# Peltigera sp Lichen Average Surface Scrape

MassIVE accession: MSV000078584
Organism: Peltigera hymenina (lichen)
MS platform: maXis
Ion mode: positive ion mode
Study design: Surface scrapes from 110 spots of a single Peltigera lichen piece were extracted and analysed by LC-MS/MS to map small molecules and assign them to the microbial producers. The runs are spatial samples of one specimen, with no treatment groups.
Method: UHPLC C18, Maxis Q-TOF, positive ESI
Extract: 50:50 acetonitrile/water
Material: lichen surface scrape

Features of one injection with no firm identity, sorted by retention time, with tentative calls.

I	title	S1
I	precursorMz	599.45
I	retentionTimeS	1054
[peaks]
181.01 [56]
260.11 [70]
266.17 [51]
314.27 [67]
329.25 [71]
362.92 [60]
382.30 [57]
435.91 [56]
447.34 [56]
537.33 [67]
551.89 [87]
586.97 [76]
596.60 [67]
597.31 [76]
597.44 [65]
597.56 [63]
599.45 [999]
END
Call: Ion formula probably C32H64NaO8+. Another ion of the same compound would help confirm this.

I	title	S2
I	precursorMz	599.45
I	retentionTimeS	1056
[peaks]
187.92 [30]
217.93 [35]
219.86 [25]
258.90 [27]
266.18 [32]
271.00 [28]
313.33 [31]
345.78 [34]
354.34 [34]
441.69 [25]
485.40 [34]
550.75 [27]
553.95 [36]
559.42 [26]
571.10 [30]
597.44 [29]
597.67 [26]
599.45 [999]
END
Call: Ion formula probably C32H64NaO8+. Another ion of the same compound would help confirm this.

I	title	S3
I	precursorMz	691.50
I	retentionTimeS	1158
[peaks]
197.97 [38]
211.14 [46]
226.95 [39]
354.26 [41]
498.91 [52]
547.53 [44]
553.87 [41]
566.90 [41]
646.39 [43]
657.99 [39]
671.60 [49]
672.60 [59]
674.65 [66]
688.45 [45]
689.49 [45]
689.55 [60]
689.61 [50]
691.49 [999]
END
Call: Likely inorganic or metal-containing ion. (p = 0.65)
